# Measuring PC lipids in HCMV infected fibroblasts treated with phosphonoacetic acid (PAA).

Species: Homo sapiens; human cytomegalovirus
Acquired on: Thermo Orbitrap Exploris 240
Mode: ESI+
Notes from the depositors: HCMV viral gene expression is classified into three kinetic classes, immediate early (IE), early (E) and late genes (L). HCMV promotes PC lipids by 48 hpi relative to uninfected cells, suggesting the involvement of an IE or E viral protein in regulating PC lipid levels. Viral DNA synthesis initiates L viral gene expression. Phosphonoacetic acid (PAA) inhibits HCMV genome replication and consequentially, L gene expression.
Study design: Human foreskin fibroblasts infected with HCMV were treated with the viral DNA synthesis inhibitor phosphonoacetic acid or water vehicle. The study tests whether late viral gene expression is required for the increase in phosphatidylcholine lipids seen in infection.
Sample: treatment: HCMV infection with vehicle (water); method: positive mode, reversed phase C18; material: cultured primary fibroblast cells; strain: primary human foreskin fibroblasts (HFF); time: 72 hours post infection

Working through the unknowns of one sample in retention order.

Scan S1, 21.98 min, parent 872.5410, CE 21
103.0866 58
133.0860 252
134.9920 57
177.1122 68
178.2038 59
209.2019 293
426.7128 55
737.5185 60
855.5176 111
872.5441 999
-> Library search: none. Formula: undetermined.

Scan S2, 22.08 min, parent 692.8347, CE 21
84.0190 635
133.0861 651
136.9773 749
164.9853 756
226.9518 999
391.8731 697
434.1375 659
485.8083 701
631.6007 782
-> Reads as inorganic or metal-containing ion.

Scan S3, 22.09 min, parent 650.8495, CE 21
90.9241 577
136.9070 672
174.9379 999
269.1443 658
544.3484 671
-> Reads as inorganic or metal-containing ion.

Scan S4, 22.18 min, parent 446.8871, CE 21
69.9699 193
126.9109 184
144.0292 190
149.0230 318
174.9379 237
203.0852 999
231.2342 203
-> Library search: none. Formula: undetermined.

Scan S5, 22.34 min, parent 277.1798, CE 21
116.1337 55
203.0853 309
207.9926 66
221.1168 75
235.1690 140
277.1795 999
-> Ion formula probably C17H25O3+.

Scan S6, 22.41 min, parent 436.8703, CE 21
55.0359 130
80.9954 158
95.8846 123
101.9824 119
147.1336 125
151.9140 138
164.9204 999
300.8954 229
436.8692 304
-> Reads as inorganic or metal-containing ion. The spectrum may be mixed.

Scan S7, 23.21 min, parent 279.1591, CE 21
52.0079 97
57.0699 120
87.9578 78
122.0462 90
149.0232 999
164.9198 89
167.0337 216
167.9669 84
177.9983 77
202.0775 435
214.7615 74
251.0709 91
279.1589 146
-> C16H23O4+; most likely C16H22O4 as [M+H]+. No structure assigned.
Candidates for C16H22O4 [M+H]+, with the chance of each: Octyl hydrogen phthalate, CCCCCCCCOC(=O)c1ccccc1C(=O)O, p=0.18; Diisobutyl phthalate, CC(C)COC(=O)c1ccccc1C(=O)OCC(C)C, p=0.08; Dibutyl phthalate, CCCCOC(=O)c1ccccc1C(=O)OCCCC, p=0.04; other, p=0.70
Annotated peaks: 279.1589 precursor; 167.0337 C8H7O4+; 149.0232 C8H5O3+; 57.0699 C4H9+

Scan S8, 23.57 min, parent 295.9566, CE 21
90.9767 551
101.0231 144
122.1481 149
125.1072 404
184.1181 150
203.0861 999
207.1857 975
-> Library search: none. Formula: undetermined. The spectrum may be mixed.
